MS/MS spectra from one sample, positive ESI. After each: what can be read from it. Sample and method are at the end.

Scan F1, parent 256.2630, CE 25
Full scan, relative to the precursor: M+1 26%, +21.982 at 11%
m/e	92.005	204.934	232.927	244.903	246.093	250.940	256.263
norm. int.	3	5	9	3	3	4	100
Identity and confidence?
Tentative composition C16H34NO+. The call may need more than this one scan. tR 0.2 min.

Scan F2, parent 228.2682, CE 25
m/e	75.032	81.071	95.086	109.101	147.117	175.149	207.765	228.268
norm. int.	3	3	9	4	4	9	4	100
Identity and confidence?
The ion is C15H34N+. This scan alone may not settle the call. The spectrum may be mixed. tR 0.2 min.

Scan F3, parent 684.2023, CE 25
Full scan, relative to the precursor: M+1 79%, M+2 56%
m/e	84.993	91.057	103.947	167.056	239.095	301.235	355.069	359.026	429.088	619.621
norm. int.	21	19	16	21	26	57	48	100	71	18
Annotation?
Reads as siloxane background ion. tR 0.2 min.

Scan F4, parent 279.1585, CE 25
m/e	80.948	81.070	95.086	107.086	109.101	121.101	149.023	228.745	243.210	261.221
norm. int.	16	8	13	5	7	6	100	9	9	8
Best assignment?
Ion C16H23O4+, likely [M+H]+ of C16H22O4; structure open. The spectrum may be mixed. tR 0.3 min.
Candidates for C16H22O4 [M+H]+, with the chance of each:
  Dibutyl phthalate, CCCCOC(=O)c1ccccc1C(=O)OCCCC, p=0.30
  Diisobutyl phthalate, CC(C)COC(=O)c1ccccc1C(=O)OCC(C)C, p=0.08
  not listed, p=0.62

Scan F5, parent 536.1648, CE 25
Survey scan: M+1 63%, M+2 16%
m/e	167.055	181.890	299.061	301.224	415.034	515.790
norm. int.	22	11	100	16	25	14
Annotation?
Reads as siloxane background ion. tR 0.3 min.

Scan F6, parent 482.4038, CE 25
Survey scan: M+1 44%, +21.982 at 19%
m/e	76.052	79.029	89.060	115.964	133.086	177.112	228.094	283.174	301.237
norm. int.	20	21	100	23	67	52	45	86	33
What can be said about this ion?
Tentatively CCCCCCCCCCCCCOCCOCCOCCOCCOCCOCCO or a related isomer (C25H52O7, [M+NH4]+). tR 0.3 min.
Candidates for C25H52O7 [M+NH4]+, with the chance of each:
  CCCCCCCCCCCCCOCCOCCOCCOCCOCCOCCO, p=0.41
  not listed, p=0.59

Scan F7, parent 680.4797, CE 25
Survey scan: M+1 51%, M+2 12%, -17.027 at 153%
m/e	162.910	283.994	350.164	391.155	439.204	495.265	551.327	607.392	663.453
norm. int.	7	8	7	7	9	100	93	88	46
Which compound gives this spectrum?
[M+NH4]+ of C42H63O4P; probably Tris(2,4-di-tert-butylphenyl)phosphate, CC(C)(C)c1ccc(OP(=O)(Oc2ccc(C(C)(C)C)cc2C(C)(C)C)Oc2ccc(C(C)(C)C)cc2C(C)(C)C)c(C(C)(C)C)c1 or a near isomer. Likely class: Organic phosphoric acids and derivatives. tR 0.3 min.
Candidates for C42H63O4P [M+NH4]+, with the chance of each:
  Tris(2,4-di-tert-butylphenyl)phosphate, CC(C)(C)c1ccc(OP(=O)(Oc2ccc(C(C)(C)C)cc2C(C)(C)C)Oc2ccc(C(C)(C)C)cc2C(C)(C)C)c(C(C)(C)C)c1, p=0.35
  tris(3,5-ditert-butylphenyl) phosphate, CC(C)(C)c1cc(OP(=O)(Oc2cc(C(C)(C)C)cc(C(C)(C)C)c2)Oc2cc(C(C)(C)C)cc(C(C)(C)C)c2)cc(C(C)(C)C)c1, p=0.04
  not listed, p=0.61

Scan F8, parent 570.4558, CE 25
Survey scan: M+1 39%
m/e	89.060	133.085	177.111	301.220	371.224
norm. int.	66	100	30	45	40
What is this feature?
Tentative composition C29H64NO9+. tR 0.3 min.

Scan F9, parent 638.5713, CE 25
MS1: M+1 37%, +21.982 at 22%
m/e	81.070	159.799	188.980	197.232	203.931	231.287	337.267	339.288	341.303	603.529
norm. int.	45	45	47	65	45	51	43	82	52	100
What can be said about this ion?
The ion is C39H76NO5+. Much of the strong signal is not assigned to this ion. tR 0.3 min.

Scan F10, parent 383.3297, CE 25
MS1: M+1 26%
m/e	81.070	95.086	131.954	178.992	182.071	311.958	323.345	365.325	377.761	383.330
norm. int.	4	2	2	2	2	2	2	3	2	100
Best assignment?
The ion is C27H43O+. This scan alone may not settle the call. tR 0.3 min.

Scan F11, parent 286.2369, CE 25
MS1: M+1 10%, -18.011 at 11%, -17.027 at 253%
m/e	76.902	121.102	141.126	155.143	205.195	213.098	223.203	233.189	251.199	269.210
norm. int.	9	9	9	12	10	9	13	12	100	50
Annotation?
The ion is C16H32NO3+. This scan alone may not settle the call. tR 0.3 min.

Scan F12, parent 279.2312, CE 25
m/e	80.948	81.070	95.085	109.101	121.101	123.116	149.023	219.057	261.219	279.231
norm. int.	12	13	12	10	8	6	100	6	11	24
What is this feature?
The ion is C18H31O2+. This scan alone may not settle the call. The spectrum may be mixed. tR 0.3 min.

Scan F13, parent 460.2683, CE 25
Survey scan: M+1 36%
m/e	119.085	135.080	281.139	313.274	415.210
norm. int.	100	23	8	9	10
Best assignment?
Tentative composition C26H38NO6+. This scan alone may not settle the call. tR 0.3 min.

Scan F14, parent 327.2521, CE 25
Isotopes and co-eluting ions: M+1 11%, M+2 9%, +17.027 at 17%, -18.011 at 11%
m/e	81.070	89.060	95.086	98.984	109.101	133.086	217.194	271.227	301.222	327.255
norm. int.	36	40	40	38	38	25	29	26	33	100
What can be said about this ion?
Tentative composition C19H35O4+. tR 0.3 min.

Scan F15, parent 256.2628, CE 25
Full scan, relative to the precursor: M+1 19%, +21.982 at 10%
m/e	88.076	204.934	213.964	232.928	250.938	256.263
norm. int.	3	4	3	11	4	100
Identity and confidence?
Tentative composition C16H34NO+. tR 0.4 min.

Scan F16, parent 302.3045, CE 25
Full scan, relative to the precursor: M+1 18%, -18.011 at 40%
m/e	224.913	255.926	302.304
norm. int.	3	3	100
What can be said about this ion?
Tentative composition C18H40NO2+. This scan alone may not settle the call. tR 0.4 min.

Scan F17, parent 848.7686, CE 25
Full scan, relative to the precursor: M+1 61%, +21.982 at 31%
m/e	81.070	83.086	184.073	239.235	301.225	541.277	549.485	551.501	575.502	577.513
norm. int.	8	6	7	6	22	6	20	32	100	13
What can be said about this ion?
The ion is C53H102NO6+. Likely class: Glycerolipids. This scan alone may not settle the call. tR 0.4 min.

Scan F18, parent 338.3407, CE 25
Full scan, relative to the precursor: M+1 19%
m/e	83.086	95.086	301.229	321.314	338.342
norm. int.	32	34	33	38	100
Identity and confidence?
The ion is C22H44NO+. This scan alone may not settle the call. tR 0.4 min.

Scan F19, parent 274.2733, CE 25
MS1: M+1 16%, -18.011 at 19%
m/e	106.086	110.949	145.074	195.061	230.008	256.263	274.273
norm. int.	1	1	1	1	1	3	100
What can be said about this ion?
The ion is C16H36NO2+. tR 0.4 min.

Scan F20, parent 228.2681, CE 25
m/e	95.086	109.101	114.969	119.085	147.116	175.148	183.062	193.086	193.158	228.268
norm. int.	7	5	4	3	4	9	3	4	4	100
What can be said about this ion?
Tentative composition C15H34N+. This scan alone may not settle the call. The spectrum may be mixed. tR 0.4 min.

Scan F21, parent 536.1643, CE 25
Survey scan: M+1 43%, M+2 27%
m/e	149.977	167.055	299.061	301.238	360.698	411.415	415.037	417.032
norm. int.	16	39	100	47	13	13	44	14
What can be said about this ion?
Reads as siloxane background ion. tR 0.4 min.

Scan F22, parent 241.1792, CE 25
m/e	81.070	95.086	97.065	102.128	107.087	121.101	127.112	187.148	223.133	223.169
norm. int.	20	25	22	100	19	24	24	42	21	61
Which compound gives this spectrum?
The ion is C14H25O3+. The spectrum may be mixed. tR 0.4 min.

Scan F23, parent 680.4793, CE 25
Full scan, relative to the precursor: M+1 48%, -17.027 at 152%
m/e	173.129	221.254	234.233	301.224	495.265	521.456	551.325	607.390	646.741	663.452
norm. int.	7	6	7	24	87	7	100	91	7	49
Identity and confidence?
The ion is C42H67NO4P+. Likely class: Organic phosphoric acids and derivatives. tR 0.4 min.

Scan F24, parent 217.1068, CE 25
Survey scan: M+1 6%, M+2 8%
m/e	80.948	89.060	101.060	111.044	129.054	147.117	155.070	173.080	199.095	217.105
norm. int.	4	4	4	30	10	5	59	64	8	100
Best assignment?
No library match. No formula scored well. By mass alone: 147.117 C11H15+, 111.044 C6H7O2+, 89.060 C4H9O2+. tR 0.4 min.

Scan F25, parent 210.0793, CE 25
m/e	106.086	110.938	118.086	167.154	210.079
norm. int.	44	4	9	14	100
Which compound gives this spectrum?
Tentative composition C7H16NO4S+. This scan alone may not settle the call. The spectrum may be mixed. tR 0.4 min.
Candidates, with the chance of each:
  3-[bis(2-hydroxyethyl)amino]propane-1-sulfonic acid, O=S(=O)(O)CCCN(CCO)CCO as [M+H-H2O]+, p=0.18
  2-[bis(2-hydroxyethyl)amino]-3-sulfanylpropanoic acid, O=C(O)C(CS)N(CCO)CCO as [M+H]+, p=0.07
  not listed, p=0.75

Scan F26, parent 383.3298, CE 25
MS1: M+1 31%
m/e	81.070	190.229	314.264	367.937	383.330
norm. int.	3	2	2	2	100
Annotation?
Tentative composition C27H43O+. tR 0.4 min.

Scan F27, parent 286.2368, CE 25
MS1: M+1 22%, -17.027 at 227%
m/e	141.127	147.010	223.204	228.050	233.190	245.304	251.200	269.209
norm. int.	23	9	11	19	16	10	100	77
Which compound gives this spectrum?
Ion C16H32NO3+, likely [M+NH4]+ of C16H28O3; structure open. This scan alone may not settle the call. tR 0.4 min.

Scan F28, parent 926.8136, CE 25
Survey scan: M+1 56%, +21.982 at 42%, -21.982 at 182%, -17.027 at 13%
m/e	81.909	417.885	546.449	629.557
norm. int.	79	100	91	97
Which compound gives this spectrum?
Tentative composition C59H108NO6+. tR 0.5 min.

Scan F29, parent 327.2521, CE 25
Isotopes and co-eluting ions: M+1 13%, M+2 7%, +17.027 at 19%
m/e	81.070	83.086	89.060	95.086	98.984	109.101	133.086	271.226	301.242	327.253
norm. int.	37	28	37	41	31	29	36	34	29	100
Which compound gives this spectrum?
Tentative composition C19H35O4+. tR 0.5 min.

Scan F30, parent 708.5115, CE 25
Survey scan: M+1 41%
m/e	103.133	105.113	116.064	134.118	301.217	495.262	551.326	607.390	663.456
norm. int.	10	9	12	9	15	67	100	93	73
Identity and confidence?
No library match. No formula scored well. Losses from the precursor: C2H7N to 663.456. By mass alone: 134.118 C6H16NO2+, 105.113 C3H13N4+. tR 0.5 min.

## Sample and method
Organism or sample type: Mus musculus
MS platform: Thermo Q Exactive Plus Orbitrap
Study design: Hepatic lipidomics in mice tests how overexpressed LBP (LBP knock-in) changes liver lipid composition on normal or 16-week high-fat diet. A second set compares wild-type mice after 24 h fasting with and without 3 h N-acetylcysteine treatment.
Treatment: 24 h fasting, no NAC
Genotype: wild type
Material: liver
Method: positive mode, reversed phase C18
This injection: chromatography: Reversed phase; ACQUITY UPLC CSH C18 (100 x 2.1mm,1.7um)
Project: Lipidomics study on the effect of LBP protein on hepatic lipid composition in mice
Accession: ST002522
